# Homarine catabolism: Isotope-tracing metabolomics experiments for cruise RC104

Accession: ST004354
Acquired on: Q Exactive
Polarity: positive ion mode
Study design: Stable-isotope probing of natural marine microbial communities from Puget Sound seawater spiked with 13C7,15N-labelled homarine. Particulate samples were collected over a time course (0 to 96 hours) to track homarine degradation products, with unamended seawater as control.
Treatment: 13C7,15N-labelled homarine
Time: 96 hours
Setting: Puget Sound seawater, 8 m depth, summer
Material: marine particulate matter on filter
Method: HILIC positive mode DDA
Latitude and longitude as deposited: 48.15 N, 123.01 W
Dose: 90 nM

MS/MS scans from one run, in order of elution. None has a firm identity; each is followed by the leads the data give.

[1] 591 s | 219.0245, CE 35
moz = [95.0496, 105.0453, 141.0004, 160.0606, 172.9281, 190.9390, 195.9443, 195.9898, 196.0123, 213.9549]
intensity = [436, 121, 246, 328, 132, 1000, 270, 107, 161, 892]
Small ions: 105.0453 C6H5N2+. The spectrum may be mixed.

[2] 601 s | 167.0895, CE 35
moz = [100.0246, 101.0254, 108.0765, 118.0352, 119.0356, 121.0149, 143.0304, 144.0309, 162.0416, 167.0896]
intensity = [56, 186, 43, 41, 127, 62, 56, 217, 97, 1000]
Best ion formula, uncertain: C9H12NO2+. What was isolated is the M+1 isotope of that ion. The spectrum may be mixed.

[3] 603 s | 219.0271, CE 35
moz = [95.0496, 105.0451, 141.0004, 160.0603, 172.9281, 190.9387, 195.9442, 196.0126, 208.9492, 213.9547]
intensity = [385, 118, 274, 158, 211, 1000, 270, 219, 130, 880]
Small ions: 95.0496 C6H7O+.

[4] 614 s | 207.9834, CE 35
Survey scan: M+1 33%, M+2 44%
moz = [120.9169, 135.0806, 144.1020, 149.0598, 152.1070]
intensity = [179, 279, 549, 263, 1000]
Unknown.

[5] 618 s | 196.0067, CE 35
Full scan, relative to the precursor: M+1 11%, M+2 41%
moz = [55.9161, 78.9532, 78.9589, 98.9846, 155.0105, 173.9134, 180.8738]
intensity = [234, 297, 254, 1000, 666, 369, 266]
Likely inorganic or metal-containing ion. (p = 0.65)

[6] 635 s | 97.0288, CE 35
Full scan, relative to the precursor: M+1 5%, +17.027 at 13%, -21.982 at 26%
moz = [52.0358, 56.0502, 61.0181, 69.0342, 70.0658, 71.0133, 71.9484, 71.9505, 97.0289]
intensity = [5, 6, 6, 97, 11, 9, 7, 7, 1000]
Neutral losses: CO to 69.0342. Small ions: 71.0133 C3H3O2+.

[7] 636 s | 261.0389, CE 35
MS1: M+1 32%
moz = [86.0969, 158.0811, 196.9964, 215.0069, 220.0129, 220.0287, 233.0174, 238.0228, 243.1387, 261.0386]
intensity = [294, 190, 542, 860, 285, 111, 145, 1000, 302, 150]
Unassigned.

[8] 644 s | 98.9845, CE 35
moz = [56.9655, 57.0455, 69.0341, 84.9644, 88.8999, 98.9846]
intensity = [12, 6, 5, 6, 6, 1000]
Likely inorganic or metal-containing ion. (p = 0.65)

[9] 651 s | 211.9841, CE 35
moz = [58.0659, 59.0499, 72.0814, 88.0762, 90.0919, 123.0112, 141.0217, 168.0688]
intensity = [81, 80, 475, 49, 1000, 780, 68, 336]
Unassigned. The spectrum may be mixed.

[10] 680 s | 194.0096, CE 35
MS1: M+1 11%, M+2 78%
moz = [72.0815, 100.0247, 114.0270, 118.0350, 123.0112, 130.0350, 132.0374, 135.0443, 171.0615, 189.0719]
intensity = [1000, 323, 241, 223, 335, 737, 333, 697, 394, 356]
Unknown.

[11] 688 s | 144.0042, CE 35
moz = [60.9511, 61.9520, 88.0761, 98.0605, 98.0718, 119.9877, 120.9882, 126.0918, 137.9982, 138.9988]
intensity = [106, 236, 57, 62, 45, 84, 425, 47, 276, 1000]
No annotation. The spectrum may be mixed.

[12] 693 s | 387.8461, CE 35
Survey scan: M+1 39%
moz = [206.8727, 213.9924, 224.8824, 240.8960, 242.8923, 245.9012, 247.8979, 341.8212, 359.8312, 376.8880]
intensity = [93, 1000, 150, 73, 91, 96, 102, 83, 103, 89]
Likely inorganic or metal-containing ion. (p = 0.65)

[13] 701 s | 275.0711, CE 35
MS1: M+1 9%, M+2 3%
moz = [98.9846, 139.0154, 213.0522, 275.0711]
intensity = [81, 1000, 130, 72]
Candidate ion formulas, none certain: C8H20O6PS+ (score 0.66, explains 82%); C13H16NaO3S+ (score 0.11, explains 82%). The first would be C8H19O6PS as [M+H]+. If C8H20O6PS+: main product ions: 213.0522 C6H14O6P+, 139.0154 C3H8O4P+, 98.9846 H4O4P+.

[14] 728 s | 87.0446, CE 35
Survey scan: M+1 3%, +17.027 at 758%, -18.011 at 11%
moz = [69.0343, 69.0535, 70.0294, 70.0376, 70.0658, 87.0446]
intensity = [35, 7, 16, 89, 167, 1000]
Neutral losses: H2O to 69.0343.

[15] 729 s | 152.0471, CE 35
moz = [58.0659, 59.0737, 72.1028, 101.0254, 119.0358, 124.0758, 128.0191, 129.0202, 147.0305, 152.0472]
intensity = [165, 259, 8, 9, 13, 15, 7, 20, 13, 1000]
No confident match or formula.

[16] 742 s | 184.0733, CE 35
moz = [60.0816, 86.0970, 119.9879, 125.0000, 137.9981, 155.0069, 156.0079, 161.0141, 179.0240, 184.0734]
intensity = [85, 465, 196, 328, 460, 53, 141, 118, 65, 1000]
Best structure, with high confidence: Phosphocholine, C[N+](C)(C)CCOP(=O)([O-])O (C5H15NO4P, [M]+). The spectrum may be mixed.

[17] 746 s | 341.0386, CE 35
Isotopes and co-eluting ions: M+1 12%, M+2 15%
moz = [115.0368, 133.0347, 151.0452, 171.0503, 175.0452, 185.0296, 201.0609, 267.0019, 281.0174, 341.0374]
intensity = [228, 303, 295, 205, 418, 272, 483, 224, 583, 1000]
Neutral losses: C2H4O2 to 281.0174.

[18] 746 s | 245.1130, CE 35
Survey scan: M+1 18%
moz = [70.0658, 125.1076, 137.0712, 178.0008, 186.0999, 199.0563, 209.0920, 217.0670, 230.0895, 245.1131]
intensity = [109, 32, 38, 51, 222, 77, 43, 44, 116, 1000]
assignment = ["C4H8N+ (loss of C6H9NO5)", "C7H13N2+ (loss of C3H4O5)", "C7H9N2O+ (loss of C3H8O4)", "", "", "", "C10H13N2O3+ (loss of 2 H2O)", "", "C9H14N2O5+•", "C10H17N2O5+ precursor"]
Likely formula C10H16N2O5 ([M+H]+, ion C10H17N2O5+). Class: Carboxylic acids and derivatives. (p = 0.77).
Ranked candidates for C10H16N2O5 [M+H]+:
- Palythine, COC1=C(N)CC(O)(CO)CC1=NCC(=O)O, p=0.66
- not listed, p=0.34

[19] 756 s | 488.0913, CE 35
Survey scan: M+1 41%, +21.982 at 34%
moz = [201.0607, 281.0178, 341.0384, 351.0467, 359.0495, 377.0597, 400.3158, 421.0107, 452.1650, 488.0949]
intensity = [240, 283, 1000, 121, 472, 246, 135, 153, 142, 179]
Neutral losses: C5H7NO3 to 359.0495.

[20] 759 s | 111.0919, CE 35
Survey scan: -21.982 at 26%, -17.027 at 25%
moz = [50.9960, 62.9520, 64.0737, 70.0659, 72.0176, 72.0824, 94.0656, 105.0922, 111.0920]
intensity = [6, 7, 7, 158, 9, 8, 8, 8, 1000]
assignment = ["", "", "", "C4H8N+ (loss of C2H3N)", "", "", "C6H8N+ (loss of NH3)", "", "C6H11N2+ precursor"]
Best ion formula, uncertain: C6H11N2+. (p = 0.82)

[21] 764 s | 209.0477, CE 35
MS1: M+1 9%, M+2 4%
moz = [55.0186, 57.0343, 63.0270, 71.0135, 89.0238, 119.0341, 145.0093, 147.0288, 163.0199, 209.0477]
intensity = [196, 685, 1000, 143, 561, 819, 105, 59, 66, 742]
assignment = ["C3H3O+ (loss of C4H10O4S)", "C3H5O+ (loss of C4H8O4S)", "C2H7S+ (loss of C5H6O5)", "C3H3O2+ (loss of C4H10O3S)", "C3H5O3+ (loss of C4H8O2S)", "C4H7O4+ (loss of C3H6OS)", "", "C5H7O5+ (loss of C2H6S)", "", "C7H13O5S+ precursor"]
Best ion formula, uncertain: C7H13O5S+. (p = 0.85).
Ranked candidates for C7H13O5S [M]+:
- C[S+](C)CC(C(=O)O)C(O)C(=O)O (in silico), p=0.09
- C[S+](C)CC(O)C(O)C(=O)C(=O)O (in silico), p=0.07
- not listed, p=0.84

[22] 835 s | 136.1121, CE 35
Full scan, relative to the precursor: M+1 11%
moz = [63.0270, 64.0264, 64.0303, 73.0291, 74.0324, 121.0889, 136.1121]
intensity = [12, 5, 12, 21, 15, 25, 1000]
Best ion formula, uncertain: C9H14N+.

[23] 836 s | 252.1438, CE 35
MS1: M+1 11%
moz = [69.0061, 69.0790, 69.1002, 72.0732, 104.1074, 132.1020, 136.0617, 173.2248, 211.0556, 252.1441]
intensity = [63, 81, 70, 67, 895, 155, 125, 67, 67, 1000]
Candidate ion formulas, none certain: C10H22NO6+ (score 0.73, explains 41%). If C10H22NO6+: main product ions: 136.0617 C4H10NO4+, 132.1020 C6H14NO2+, 104.1074 C5H14NO+.

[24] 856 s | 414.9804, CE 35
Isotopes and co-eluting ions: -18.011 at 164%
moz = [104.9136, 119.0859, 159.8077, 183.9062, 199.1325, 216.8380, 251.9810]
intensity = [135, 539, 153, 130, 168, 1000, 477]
Likely inorganic or metal-containing ion. (p = 0.65)

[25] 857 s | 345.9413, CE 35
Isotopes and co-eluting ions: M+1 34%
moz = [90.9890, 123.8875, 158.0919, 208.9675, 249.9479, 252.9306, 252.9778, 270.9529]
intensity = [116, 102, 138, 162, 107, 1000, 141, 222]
Likely inorganic or metal-containing ion. (p = 0.80)

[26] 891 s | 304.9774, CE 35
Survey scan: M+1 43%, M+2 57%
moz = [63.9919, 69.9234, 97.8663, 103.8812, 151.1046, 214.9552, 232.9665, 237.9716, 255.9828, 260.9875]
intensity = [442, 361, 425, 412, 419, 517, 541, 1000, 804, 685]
Likely inorganic or metal-containing ion. (p = 0.65)

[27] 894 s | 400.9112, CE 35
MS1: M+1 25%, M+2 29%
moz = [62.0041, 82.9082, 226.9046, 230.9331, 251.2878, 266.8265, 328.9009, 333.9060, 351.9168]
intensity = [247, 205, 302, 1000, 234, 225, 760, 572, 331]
Likely inorganic or metal-containing ion. (p = 0.65)

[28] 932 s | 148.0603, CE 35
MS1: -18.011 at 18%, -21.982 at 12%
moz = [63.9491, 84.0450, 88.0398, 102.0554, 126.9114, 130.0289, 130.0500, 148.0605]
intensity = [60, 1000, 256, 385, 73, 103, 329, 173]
assignment = ["", "C4H6NO+ (loss of CH2O2 + H2O)", "C3H6NO2+ (loss of C2H4O2)", "C4H8NO2+ (loss of CH2O2)", "", "", "C5H8NO3+ (loss of H2O)", "C5H10NO4+ precursor"]
Tentatively glutamic acid, NC(CCC(=O)O)C(=O)O (C5H9NO4, [M+H]+). (p = 0.68).
Ranked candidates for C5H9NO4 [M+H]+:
- glutamic acid, NC(CCC(=O)O)C(=O)O, p=0.68
- N-acetylserine, CC(=O)NC(CO)C(=O)O, p=0.04
- not listed, p=0.28

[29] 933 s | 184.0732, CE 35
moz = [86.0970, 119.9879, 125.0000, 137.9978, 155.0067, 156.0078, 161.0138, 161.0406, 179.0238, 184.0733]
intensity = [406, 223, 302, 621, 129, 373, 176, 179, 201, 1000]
Best ion formula, uncertain: C5H15NO4P+. This spectrum alone may not be enough to confirm it. Some main peaks are unassigned, so the spectrum may be mixed. The spectrum may be mixed.

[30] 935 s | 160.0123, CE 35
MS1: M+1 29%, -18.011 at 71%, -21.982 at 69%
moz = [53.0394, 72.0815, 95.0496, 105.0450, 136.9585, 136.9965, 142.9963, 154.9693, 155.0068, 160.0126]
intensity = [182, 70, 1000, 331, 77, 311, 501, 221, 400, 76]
No annotation.
